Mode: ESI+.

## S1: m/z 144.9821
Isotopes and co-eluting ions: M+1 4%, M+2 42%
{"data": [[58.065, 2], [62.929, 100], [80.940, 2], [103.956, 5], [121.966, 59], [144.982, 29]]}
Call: Reads as inorganic or metal-containing ion. Confidence 0.80. Retention time: 24 s. Energy setting: 53.

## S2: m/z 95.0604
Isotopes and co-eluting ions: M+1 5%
{"data": [[54.034, 100, "C3H4N+ loss of C2H3N"], [55.042, 2], [95.060, 2, "C5H7N2+ (precursor)"]]}
Call: Ion formula C5H7N2+; adduct and structure open. Confidence 1.00. Retention time: 23 s. Energy setting: 53.

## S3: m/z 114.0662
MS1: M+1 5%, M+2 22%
{"data": [[53.050, 1], [72.044, 1, "C3H6NO+ loss of CH2N2"], [86.071, 5, "C3H8N3+ loss of CO"], [99.054, 1], [104.082, 3], [114.066, 100, "C4H8N3O+ (precursor)"]]}
Call: C4H8N3O+; most likely C4H7N3O as [M+H]+. No structure assigned. Confidence 0.88. Retention time: 23 s. Energy setting: 53.
Ranked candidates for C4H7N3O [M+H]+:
Creatinine, Cn1cc(O)nc1N 16%
other 84%

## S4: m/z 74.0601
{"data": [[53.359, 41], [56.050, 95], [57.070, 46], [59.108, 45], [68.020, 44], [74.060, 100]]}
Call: C3H8NO+; most likely C3H7NO as [M+H]+. No structure assigned. The spectrum may be mixed. Retention time: 17 s. Energy setting: 53.

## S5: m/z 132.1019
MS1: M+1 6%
{"data": [[49.999, 2], [69.070, 6, "C5H9+ loss of CH5NO2"], [72.081, 3], [86.097, 100, "C5H12N+ loss of CH2O2"], [90.055, 5, "C3H8NO2+ loss of C3H6"], [102.981, 2]]}
Call: [M+H]+ of C6H13NO2; a weak lead is Leucine, CC(C)CC(N)C(=O)O or something close to it. Confidence 0.55. Retention time: 23 s. Energy setting: 53.
Ranked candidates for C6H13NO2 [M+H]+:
Leucine, CC(C)CC(N)C(=O)O 28%
Isoleucine, CCC(C)C(N)C(=O)O 9%
other 63%

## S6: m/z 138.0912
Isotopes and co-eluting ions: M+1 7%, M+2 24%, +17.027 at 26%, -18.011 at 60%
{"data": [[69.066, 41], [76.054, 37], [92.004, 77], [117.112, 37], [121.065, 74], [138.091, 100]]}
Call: Best ion formula, uncertain: C8H12NO+. Some main peaks are unassigned, so the spectrum may be mixed. Retention time: 20 s. Energy setting: 53.

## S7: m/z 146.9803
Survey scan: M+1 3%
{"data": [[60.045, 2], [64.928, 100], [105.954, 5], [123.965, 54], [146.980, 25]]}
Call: Reads as inorganic or metal-containing ion. Confidence 0.80. Retention time: 27 s. Energy setting: 53.

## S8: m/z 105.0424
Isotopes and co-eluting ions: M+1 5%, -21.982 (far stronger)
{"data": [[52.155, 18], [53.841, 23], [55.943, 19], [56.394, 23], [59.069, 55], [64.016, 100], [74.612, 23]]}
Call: Best ion formula, uncertain: C4H6N2Na+. Some main peaks are unassigned, so the spectrum may be mixed. Retention time: 29 s. Energy setting: 53.

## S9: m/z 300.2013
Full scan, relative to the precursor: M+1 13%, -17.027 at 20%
{"data": [[66.442, 17], [68.755, 19], [84.380, 21], [89.060, 24, "C4H9O2+"], [92.002, 33], [221.414, 23], [283.175, 100, "C12H27O7+ loss of NH3"]]}
Call: Best ion formula, uncertain: C12H30NO7+. Confidence 0.51. Retention time: 20 s. Energy setting: 53.
Ranked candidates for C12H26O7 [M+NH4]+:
Hexaethylene glycol, OCCOCCOCCOCCOCCOCCO 34%
other 66%

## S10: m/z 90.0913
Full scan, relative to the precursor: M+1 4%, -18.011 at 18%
{"data": [[56.050, 2], [57.058, 3], [70.065, 10], [72.081, 100, "C4H10N+ loss of H2O"], [90.091, 58, "C4H12NO+ (precursor)"]]}
Call: [M+H]+ of C4H11NO; a weak lead is Dimethylethanolamine, CN(C)CCO or something close to it. Class: Organonitrogen compounds. Confidence 0.52. Retention time: 23 s. Energy setting: 53.
Ranked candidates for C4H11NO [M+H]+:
Dimethylethanolamine, CN(C)CCO 45%
other 55%

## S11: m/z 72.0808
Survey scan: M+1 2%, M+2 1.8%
{"data": [[55.055, 5, "C4H7+ loss of NH3"], [56.050, 12, "C3H6N+ loss of CH4"], [57.058, 33], [58.625, 2], [70.065, 9], [72.081, 100, "C4H10N+ (precursor)"]]}
Call: Ion formula C4H10N+; adduct and structure open. Possibly formed in the source. Confidence 1.00. Retention time: 30 s. Energy setting: 53.

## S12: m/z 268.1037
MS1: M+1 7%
{"data": [[73.910, 5], [110.992, 6], [119.035, 13, "C5H3N4+ loss of C5H11NO4"], [122.888, 6], [136.062, 100, "C5H6N5+ protonated adenine"], [137.047, 6, "C5H5N4O+ loss of C5H9NO3"], [151.093, 6], [268.105, 10, "C10H14N5O4+ (precursor)"]]}
Call: [M+H]+ of C10H13N5O4, probably Adenosine, Nc1ncnc2c1ncn2C1OC(CO)C(O)C1O. Confidence 0.83. Retention time: 20 s. Energy setting: 53.
Ranked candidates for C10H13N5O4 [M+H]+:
Adenosine, Nc1ncnc2c1ncn2C1OC(CO)C(O)C1O 83%
other 17%

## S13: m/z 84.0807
{"data": [[56.050, 40, "C3H6N+ loss of C2H4"], [57.014, 10], [74.904, 10], [84.081, 100, "C5H10N+ (precursor)"]]}
Call: C5H10N+; most likely C5H9N as [M+H]+. No structure assigned. Confidence 0.85. The spectrum may be mixed. Retention time: 27 s. Energy setting: 53.
Ranked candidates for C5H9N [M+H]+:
Pentanenitrile, CCCCC#N 33%
2-Methylbutyronitrile, CCC(C)C#N 4%
other 63%

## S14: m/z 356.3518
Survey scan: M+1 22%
{"data": [[57.070, 11, "C4H9+"], [70.065, 10, "C4H8N+"], [72.081, 83, "C4H10N+"], [90.092, 18, "C4H12NO+"], [127.097, 11], [139.952, 12], [190.049, 12], [223.871, 12], [356.352, 100, "C22H46NO2+ (precursor)"]]}
Call: C22H46NO2+; most likely C22H45NO2 as [M+H]+. No structure assigned. Confidence 0.88. Retention time: 20 s. Energy setting: 53.

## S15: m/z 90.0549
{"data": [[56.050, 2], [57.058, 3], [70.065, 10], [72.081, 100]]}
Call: Ion formula C3H8NO2+; adduct and structure open. Some main peaks are unassigned, so the spectrum may be mixed. The spectrum may be mixed. Retention time: 23 s. Energy setting: 53.

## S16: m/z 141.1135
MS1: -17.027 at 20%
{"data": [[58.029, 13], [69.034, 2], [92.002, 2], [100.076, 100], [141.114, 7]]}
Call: Best ion formula, uncertain: C6H13N4+. Retention time: 17 s. Energy setting: 53.

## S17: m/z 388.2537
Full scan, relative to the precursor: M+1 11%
{"data": [[89.060, 58, "C4H9O2+"], [92.004, 36], [140.003, 28], [220.809, 33], [371.227, 100, "C16H35O9+ loss of NH3"], [382.249, 31]]}
Call: [M+NH4]+ of C16H34O9, probably Octaethylene glycol, OCCOCCOCCOCCOCCOCCOCCOCCO. Confidence 0.72. Retention time: 20 s. Energy setting: 53.
Ranked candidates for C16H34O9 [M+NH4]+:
Octaethylene glycol, OCCOCCOCCOCCOCCOCCOCCOCCO 72%
other 28%

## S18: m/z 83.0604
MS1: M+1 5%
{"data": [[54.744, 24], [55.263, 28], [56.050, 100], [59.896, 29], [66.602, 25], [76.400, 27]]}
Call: Ion formula C4H7N2+; adduct and structure open. A better scan would help confirm this. Some main peaks are unassigned, so the spectrum may be mixed. Retention time: 26 s. Energy setting: 53.

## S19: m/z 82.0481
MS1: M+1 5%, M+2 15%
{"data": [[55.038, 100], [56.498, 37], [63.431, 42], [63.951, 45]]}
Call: Ion formula C4H5N2+; adduct and structure open. What was isolated is the M+1 isotope of that ion. Retention time: 30 s. Energy setting: 53.

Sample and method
MS platform: Thermo Q Exactive Orbitrap
Run type: pooled QC
Run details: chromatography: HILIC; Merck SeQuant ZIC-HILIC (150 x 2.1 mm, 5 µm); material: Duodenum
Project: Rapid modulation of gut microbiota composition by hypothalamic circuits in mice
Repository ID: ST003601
